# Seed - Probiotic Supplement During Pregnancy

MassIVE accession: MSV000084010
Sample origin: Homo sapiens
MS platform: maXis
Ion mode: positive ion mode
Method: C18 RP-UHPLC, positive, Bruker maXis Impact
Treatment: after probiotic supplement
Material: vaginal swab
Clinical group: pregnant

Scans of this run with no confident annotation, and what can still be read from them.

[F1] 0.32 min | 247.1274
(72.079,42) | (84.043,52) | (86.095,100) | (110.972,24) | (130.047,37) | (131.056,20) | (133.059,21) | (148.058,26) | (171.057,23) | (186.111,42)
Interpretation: Ion C10H19N2O5+, likely [M+H]+ of C10H18N2O5; structure open. Class: Carboxylic acids and derivatives. Estimated probability 0.78.
Peak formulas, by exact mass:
  186.111 = C9H16NO3+ (loss of CH3NO2)
  133.059 = C4H9N2O3+ (loss of C6H10O2)
  130.047 = C5H8NO3+ (loss of C5H11NO2)
  86.095 = C5H12N+ (loss of C5H7NO5)
  84.043 = C4H6NO+ (loss of C6H13NO4)
  72.079 = C4H10N+ (loss of C6H9NO5)
Structure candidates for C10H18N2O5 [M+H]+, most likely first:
  2-amino-5-[[(1S)-1-carboxybutyl]amino]-5-oxopentanoic acid, CCCC(NC(=O)CCC(N)C(=O)O)C(=O)O, p=7%
  gamma-glutamylvaline, CC(C)C(NC(=O)CCC(N)C(=O)O)C(=O)O, p=7%
  4-amino-5-[[(1S)-1-carboxybutyl]amino]-5-oxopentanoic acid, CCCC(NC(=O)C(N)CCC(=O)O)C(=O)O, p=5%
  2-(2-aminopentanoylamino)pentanedioic acid, CCCC(N)C(=O)NC(CCC(=O)O)C(=O)O (in silico), p=5%
  2-[(3-amino-2-methylbutanoyl)amino]pentanedioic acid, CC(N)C(C)C(=O)NC(CCC(=O)O)C(=O)O, p=4%
  other, p=72%

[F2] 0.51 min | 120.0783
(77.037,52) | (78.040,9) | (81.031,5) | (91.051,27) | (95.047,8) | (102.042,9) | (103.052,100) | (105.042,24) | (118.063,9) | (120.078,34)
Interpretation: Neutral losses: NH3 to 103.052. Tentative formulas, best first: C6H11NNa+ (score 0.10, explains 65%). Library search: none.

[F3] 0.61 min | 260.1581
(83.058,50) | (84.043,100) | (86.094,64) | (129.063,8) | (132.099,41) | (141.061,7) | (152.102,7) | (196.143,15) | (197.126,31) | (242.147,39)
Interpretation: Tentatively Gln-Leu, CC(C)CC(NC(=O)C(N)CCC(N)=O)C(=O)O or a related isomer (C11H21N3O4, [M+H]+). Estimated probability 0.55.
Peak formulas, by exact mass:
  242.147 = C11H20N3O3+ (loss of H2O)
  197.126 = C10H17N2O2+ (loss of CH5NO2)
  196.143 = C10H18N3O+ (loss of CH2O2 + H2O)
  152.102 = C4H14N3O3+ (loss of C7H8O)
  132.099 = C6H14NO2+ (loss of C5H8N2O2)
  84.043 = C4H6NO+ (loss of C7H16N2O3)
  83.058 = C4H7N2+ (loss of C7H15NO4)
Structure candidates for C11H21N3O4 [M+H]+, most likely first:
  Gln-Leu, CC(C)CC(NC(=O)C(N)CCC(N)=O)C(=O)O, p=55%
  Gln-Ile, CCC(C)C(NC(=O)C(N)CCC(N)=O)C(=O)O, p=5%
  other, p=40%
